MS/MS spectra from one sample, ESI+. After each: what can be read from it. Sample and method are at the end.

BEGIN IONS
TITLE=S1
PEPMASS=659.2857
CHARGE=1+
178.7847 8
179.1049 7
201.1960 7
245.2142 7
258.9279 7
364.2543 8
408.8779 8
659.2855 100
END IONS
Best ion formula, uncertain: C33H50NaO8P2+. This ion alone may not settle the call. RT = 8.1 min

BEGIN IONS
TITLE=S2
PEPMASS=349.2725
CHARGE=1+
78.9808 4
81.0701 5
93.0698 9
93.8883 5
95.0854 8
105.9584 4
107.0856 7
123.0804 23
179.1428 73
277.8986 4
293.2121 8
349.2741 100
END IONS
Likely formula C22H36O3 ([M+H]+, ion C22H37O3+). RT = 7.0 min.
Fragment ions: 349.2741 = C22H37O3+ precursor | 293.2121 = C18H29O3+ (C4H8 lost) | 179.1428 = C12H19O+ (C10H18O2 lost) | 123.0804 = C8H11O+ | 107.0856 = C8H11+ | 95.0854 = C7H11+ | 93.0698 = C7H9+ | 81.0701 = C6H9+
Ranked candidates for C22H36O3 [M+H]+: 12,15-Epoxy-13,14-dimethyleicosa-10,12,14-trienoic acid, CCCCCc1oc(C=CCCCCCCCCC(=O)O)c(C)c1C 0.34 | something else 0.66

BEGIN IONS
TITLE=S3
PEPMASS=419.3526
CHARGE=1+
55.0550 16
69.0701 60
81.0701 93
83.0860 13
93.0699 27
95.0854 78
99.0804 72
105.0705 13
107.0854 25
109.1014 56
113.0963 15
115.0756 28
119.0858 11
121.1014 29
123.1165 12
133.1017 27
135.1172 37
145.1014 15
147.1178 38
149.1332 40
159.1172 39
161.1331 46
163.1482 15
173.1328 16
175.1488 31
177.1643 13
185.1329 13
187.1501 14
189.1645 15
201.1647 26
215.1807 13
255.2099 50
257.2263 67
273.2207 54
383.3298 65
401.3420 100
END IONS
Likely formula C27H46O3 ([M+H]+, ion C27H47O3+). RT = 6.7 min.
Fragment ions: 401.3420 = C27H45O2+ (H2O lost) | 383.3298 = C27H43O+ (2 H2O lost) | 273.2207 = C19H29O+ (C8H18O2 lost) | 257.2263 = C19H29+ (C8H18O3 lost) | 189.1645 = C14H21+ | 185.1329 = C14H17+ | 177.1643 = C13H21+ | 175.1488 = C13H19+ | 173.1328 = C13H17+ | 163.1482 = C12H19+ | 161.1331 = C12H17+ | 159.1172 = C12H15+ | 149.1332 = C11H17+ | 145.1014 = C11H13+ | 135.1172 = C10H15+ | 133.1017 = C10H13+ | 123.1165 = C9H15+ | 121.1014 = C9H13+ | 119.0858 = C9H11+ | 115.0756 = C6H11O2+ | 113.0963 = C7H13O+ | 109.1014 = C8H13+ | 107.0854 = C8H11+ | 105.0705 = C8H9+ | 99.0804 = C6H11O+ | 95.0854 = C7H11+ | 93.0699 = C7H9+ | 83.0860 = C6H11+ | 81.0701 = C6H9+ | 69.0701 = C5H9+ | 55.0550 = C4H7+

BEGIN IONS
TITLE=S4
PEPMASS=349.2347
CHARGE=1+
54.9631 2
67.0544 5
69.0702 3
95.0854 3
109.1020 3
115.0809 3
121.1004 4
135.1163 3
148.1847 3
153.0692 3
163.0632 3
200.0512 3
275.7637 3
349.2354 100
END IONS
Best ion formula, uncertain: C19H34NaO4+. This ion alone may not settle the call. RT = 6.6 min

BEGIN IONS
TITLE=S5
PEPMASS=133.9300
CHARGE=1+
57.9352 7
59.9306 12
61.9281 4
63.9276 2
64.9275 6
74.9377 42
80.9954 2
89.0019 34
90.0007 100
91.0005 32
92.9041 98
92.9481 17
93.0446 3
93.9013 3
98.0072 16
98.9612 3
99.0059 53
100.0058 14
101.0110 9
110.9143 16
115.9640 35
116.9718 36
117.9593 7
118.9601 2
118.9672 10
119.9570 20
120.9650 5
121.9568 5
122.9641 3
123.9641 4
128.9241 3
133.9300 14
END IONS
Likely inorganic or metal-containing ion. RT = 11.9 min

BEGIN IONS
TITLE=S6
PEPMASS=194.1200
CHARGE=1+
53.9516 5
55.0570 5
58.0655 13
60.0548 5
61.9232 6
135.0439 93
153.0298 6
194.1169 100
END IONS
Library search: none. Formula: undetermined. Fragments with one fitting formula: 58.0655 C3H8N+. RT = 11.2 min

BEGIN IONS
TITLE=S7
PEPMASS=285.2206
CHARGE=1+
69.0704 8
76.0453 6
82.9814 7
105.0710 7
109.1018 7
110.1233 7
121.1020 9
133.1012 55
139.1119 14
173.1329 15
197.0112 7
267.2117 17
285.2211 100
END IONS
Likely formula C20H28O ([M+H]+, ion C20H29O+). RT = 7.3 min.
Fragment ions: 285.2211 = C20H29O+ precursor | 173.1329 = C13H17+ (C7H12O lost) | 139.1119 = C9H15O+ (C11H14 lost) | 133.1012 = C10H13+ (C10H16O lost) | 121.1020 = C9H13+ (C11H16O lost) | 109.1018 = C8H13+ (C12H16O lost) | 69.0704 = C5H9+
Ranked candidates for C20H28O [M+H]+: 3,4-didehydro retinol, CC(C=CC1=C(C)C=CCC1(C)C)=CC=CC(C)=CCO 0.32 | C=CC(C)=CC=CC(C)=CC=C1C(C)=CC(O)CC1(C)C 0.08 | something else 0.60

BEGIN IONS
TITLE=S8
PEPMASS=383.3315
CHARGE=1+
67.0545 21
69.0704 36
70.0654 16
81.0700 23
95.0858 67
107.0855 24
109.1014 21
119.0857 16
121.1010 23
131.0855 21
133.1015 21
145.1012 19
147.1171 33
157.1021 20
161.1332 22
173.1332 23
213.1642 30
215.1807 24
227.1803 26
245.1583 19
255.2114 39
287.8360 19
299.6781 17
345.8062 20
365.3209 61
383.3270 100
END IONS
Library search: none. Formula: undetermined. Precursor loses H2O to 365.3209. Fragments with one fitting formula: 147.1171 C11H15+, 145.1012 C11H13+, 133.1015 C10H13+, 131.0855 C10H11+, 121.1010 C9H13+, 119.0857 C9H11+, 109.1014 C8H13+, 107.0855 C8H11+, 95.0858 C7H11+, 81.0700 C6H9+, 70.0654 C4H8N+, 69.0704 C5H9+, 67.0545 C5H7+. RT = 6.7 min

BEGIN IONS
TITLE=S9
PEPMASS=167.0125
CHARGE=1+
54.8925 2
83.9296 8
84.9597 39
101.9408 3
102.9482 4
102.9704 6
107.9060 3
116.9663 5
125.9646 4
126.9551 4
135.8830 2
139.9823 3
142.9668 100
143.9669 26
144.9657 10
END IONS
Likely inorganic or metal-containing ion. RT = 12.5 min

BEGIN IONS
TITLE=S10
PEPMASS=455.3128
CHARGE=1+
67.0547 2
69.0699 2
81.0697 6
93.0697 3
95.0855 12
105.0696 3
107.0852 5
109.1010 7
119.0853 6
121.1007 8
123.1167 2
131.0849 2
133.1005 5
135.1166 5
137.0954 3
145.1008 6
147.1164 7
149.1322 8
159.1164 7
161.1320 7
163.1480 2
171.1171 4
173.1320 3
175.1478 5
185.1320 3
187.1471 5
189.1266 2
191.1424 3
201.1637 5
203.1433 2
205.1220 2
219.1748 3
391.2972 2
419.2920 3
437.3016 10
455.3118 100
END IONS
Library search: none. Tentative formulas, best first: C22H48O7P+ 0.71; C27H44NaO4+ 0.16. If right, neutral C22H47O7P, [M+H]+. Under C22H48O7P+: peaks explained: 437.3016 C22H46O6P+, 419.2920 C22H44O5P+, 391.2972 C21H44O4P+, 219.1748 C15H23O+, 205.1220 C13H17O2+, 203.1433 C14H19O+, 201.1637 C15H21+, 191.1424 C13H19O+, 189.1266 C13H17O+, 187.1471 C14H19+, 185.1320 C14H17+, 175.1478 C13H19+, 173.1320 C13H17+, 171.1171 C13H15+, 163.1480 C12H19+, 161.1320 C12H17+, 159.1164 C12H15+, 149.1322 C11H17+, 147.1164 C11H15+, 145.1008 C11H13+, 137.0954 C9H13O+, 135.1166 C10H15+, 133.1005 C10H13+, 131.0849 C10H11+, 123.1167 C9H15+, 121.1007 C9H13+, 119.0853 C9H11+, 109.1010 C8H13+, 107.0852 C8H11+, 105.0696 C8H9+, 95.0855 C7H11+, 93.0697 C7H9+, 81.0697 C6H9+, 69.0699 C5H9+, 67.0547 C5H7+. Precursor loses H2O to 437.3016, 2 H2O to 419.2920, CH2O2 + H2O to 391.2972. RT = 6.8 min

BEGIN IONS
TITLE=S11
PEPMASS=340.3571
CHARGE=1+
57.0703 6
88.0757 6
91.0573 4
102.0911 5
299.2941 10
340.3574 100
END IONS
Ion formula C22H46NO+; adduct and structure open. This scan alone may not settle the call. RT = 9.6 min.
Fragment ions: 340.3574 = C22H46NO+ precursor | 102.0911 = C5H12NO+ | 88.0757 = C4H10NO+ | 57.0703 = C4H9+

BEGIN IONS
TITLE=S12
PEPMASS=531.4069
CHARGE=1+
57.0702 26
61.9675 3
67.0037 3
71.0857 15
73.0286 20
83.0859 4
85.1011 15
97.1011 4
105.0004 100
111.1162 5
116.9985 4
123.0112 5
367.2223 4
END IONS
Likely CCCCCCCCCCCCOC(=O)CCSCCC(=O)OCCCCCCC(O)CCCCC or a close isomer (C30H58O5S, [M+H]+). RT = 9.7 min.
Fragment ions: 123.0112 = C3H7O3S+ | 111.1162 = C8H15+ | 105.0004 = C3H5O2S+ | 85.1011 = C6H13+ | 73.0286 = C3H5O2+ | 71.0857 = C5H11+ | 57.0702 = C4H9+
Ranked candidates for C30H58O5S [M+H]+: Didodecyl 3,3'-sulphinylbispropionate, CCCCCCCCCCCCOC(=O)CC[S+]([O-])CCC(=O)OCCCCCCCCCCCC 0.30 | CCCCCCCCCCCCOC(=O)CCSCCC(=O)OCCCCCCC(O)CCCCC 0.05 | CCCCCCCCCCCCOC(=O)CCSCC(O)C(=O)OCCCCCCCCCCCC 0.04 | CC(C)CCCCCCCCCOC(=O)CC[S+]([O-])CCC(=O)OCCCCCCCCCC(C)C (in silico) 0.03 | CCCCCCCCCCCCOC(=O)CCSCCC(=O)OCCCCCCCCCCCCO (in silico) 0.03 | something else 0.55

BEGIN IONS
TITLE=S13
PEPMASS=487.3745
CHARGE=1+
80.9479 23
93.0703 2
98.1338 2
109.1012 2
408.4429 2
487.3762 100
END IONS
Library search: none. Formula: undetermined. Fragments with one fitting formula: 109.1012 C8H13+, 93.0703 C7H9+. RT = 6.8 min

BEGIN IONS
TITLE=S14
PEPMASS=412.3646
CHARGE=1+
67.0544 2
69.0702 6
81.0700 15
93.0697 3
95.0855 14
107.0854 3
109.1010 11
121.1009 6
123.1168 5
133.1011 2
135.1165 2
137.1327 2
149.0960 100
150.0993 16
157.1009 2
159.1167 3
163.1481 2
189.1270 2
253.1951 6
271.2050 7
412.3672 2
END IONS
Best ion formula, uncertain: C29H47O+. The selected precursor is its M+1 isotope peak. RT = 6.7 min

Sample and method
Sample origin: Mus musculus
Acquired on: Q Exactive
Study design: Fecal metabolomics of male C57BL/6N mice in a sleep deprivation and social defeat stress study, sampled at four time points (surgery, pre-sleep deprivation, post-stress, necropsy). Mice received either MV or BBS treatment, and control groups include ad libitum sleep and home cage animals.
This injection: treatment: BBS (control); sleep: ad libitum; time: post stress; method: C18 reverse phase, positive mode, Q Exactive; strain: C57BL/6N; latitude and longitude as deposited: 42.06 N, 87.67 W; extract: methanol-water (1:1); material: stool
Data set: ONR Primary - Stool
